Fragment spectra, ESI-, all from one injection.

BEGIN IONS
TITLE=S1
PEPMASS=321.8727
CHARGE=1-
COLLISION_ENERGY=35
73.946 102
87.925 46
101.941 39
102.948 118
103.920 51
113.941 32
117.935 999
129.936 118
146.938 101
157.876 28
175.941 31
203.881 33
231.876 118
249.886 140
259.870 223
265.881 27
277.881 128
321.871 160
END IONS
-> Likely inorganic or metal-containing ion. Estimated probability 0.65. RT 6 s.

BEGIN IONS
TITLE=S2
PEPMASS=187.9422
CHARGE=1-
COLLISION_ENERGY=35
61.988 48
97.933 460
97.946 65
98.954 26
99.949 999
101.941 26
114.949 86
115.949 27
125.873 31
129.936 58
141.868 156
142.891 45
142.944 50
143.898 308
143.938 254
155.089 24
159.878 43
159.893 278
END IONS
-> Likely inorganic or metal-containing ion. Estimated probability 0.80. RT 17 s.

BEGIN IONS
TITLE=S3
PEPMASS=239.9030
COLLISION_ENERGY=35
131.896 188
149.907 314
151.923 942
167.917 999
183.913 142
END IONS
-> Likely inorganic or metal-containing ion. Estimated probability 0.80. RT 29 s.

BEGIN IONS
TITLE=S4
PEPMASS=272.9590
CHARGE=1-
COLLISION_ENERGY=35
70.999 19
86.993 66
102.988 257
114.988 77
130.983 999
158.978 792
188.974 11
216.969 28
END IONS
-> Likely inorganic or metal-containing ion. Estimated probability 0.80. RT 45 s.

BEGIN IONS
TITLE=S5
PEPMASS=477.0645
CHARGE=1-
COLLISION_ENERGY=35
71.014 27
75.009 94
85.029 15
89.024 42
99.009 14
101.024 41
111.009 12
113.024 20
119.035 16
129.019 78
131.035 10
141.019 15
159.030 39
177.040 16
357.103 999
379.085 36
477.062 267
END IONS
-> Tentative formulas, best first: C14H22O16P- (95% of fragment height). The first would be C14H23O16P as [M-H]-. If C14H22O16P-: main product ions: 357.103 C12H21O12-, 129.019 C5H5O4-, 101.024 C4H5O3-, 89.024 C3H5O3-, 75.009 C2H3O3-. RT 62 s.

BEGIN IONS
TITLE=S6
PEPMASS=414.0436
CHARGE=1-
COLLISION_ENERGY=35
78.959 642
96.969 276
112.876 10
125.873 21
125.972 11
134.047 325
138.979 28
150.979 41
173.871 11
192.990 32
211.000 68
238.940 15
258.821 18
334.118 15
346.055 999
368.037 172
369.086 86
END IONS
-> Tentative composition C11H14N5NaO9P-. Another ion of the same compound would help confirm this. Estimated probability 0.89. RT 98 s.
Annotated peaks: 368.037 = C10H12N5NaO7P- (loss of CH2O2); 346.055 = C10H13N5O7P- (loss of CHNaO2); 96.969 = H2O4P-; 78.959 = O3P-

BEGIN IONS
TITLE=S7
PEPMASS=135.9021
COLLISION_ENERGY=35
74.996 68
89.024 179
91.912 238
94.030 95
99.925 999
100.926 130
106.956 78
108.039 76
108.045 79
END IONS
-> Neutral losses: HCl to 99.925, CO2 to 91.912. RT 109 s.

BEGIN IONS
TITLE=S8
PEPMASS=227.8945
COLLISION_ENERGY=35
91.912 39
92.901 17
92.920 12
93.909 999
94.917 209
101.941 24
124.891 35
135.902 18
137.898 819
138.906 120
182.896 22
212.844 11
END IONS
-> Likely inorganic or metal-containing ion. Estimated probability 0.80. RT 117 s.

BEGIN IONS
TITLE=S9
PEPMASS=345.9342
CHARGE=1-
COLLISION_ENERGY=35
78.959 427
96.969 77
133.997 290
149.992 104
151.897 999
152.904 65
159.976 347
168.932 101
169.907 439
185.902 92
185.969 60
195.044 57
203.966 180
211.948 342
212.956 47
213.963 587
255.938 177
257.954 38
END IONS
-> Likely inorganic or metal-containing ion. Estimated probability 0.65. RT 123 s.

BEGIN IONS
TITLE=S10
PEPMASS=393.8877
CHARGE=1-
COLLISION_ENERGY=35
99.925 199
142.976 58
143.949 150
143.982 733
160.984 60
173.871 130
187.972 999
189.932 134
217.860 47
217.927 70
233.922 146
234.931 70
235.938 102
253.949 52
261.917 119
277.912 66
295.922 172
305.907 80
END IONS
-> Likely inorganic or metal-containing ion. Estimated probability 0.65. RT 125 s.

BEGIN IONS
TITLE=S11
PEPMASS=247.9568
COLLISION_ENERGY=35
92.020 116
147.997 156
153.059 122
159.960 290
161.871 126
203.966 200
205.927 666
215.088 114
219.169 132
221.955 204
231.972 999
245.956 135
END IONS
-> Likely multiply charged ion. Another ion of the same compound would help confirm this. Estimated probability 0.90. RT 126 s.

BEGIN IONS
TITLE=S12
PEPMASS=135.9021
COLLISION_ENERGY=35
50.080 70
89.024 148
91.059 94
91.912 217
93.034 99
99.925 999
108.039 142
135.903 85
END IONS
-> Neutral losses: HCl to 99.925, CO2 to 91.912. RT 154 s.

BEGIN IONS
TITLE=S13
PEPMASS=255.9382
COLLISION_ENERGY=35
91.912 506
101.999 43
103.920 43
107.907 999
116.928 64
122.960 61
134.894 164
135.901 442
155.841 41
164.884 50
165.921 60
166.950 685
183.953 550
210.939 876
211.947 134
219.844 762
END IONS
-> Likely inorganic or metal-containing ion. Estimated probability 0.65. RT 168 s.

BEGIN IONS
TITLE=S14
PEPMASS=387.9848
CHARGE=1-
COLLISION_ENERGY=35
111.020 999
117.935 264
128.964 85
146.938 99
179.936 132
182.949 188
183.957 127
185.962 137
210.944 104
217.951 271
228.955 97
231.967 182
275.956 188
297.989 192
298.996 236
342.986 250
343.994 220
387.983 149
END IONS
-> Likely inorganic or metal-containing ion. Estimated probability 0.80. RT 170 s.

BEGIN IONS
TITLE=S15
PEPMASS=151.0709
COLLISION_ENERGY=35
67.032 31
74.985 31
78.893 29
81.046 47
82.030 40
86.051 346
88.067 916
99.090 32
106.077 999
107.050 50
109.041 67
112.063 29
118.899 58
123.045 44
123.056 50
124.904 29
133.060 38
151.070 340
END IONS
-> Not annotated. RT 185 s.

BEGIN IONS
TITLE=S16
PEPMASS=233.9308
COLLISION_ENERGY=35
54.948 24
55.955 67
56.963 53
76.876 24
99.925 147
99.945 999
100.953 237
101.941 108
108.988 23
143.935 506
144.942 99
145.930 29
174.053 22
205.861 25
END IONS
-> Likely inorganic or metal-containing ion. Estimated probability 0.80. RT 187 s.

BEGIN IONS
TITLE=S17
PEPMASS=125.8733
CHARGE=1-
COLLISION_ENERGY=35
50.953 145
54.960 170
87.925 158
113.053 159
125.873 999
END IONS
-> Likely inorganic or metal-containing ion. Estimated probability 0.65. RT 211 s.

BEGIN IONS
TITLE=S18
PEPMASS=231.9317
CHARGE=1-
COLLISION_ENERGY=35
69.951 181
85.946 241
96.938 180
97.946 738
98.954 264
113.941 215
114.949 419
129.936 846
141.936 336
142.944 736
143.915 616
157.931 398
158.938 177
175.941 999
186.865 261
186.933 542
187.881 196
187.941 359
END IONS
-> Likely inorganic or metal-containing ion. Estimated probability 0.80. RT 219 s.

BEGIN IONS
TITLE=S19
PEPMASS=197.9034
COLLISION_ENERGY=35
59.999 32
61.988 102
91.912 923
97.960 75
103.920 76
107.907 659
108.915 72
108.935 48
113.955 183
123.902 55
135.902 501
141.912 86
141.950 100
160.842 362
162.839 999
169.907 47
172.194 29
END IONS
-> Likely inorganic or metal-containing ion. Estimated probability 0.80. The spectrum may be mixed. RT 225 s.

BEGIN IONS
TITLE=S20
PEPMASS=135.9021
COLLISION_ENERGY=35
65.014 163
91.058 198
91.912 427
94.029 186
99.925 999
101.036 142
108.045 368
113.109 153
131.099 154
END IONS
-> Neutral losses: HCl to 99.925, CO2 to 91.912. RT 226 s.

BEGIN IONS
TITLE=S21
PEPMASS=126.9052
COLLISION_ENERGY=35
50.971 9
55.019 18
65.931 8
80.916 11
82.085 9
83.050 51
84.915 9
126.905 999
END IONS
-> Unassigned. RT 249 s.

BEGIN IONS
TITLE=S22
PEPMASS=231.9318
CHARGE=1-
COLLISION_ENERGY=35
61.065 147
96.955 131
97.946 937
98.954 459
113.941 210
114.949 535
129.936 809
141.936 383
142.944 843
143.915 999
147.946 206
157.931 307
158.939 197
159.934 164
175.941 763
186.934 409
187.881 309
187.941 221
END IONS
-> Likely inorganic or metal-containing ion. Estimated probability 0.80. RT 262 s.

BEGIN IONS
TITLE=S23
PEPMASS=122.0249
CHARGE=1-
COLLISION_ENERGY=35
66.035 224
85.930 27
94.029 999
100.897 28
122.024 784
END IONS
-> Ion C6H4NO2-, likely [M-H]- of C6H5NO2; structure open. Estimated probability 0.90. RT 267 s.
Annotated peaks: 122.024 = C6H4NO2- (precursor); 94.029 = C5H4NO- (loss of CO); 66.035 = C4H4N- (loss of C2O2)
Possible structures for C6H5NO2 [M-H]- (probability): 3-Hydroxyisonicotinaldehyde, O=Cc1ccncc1O (7%); 4-oxo-1H-pyridine-2-carbaldehyde, O=Cc1cc(=O)cc[nH]1 (3%); 4-oxo-3H-pyridine-2-carbaldehyde, O=CC1=NC=CC(=O)C1 (3%); other (87%)

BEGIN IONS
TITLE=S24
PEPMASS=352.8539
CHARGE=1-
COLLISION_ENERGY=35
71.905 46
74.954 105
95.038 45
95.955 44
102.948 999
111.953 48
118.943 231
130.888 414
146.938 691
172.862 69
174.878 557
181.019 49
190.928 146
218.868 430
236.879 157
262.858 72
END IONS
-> Likely inorganic or metal-containing ion. Estimated probability 0.80. RT 280 s.

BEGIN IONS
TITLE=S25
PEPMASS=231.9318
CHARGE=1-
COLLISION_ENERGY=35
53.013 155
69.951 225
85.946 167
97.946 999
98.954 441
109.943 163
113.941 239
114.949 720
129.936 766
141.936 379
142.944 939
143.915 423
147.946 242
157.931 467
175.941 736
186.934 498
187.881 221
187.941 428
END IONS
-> Likely inorganic or metal-containing ion. Estimated probability 0.80. RT 307 s.

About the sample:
Source: Homo sapiens
Acquired on: Thermo Orbitrap Fusion Lumos Tribrid
Material: pre-infusion CD19 CAR-T cells
Method: reversed-phase negative mode
Clinical group: leukemia
Run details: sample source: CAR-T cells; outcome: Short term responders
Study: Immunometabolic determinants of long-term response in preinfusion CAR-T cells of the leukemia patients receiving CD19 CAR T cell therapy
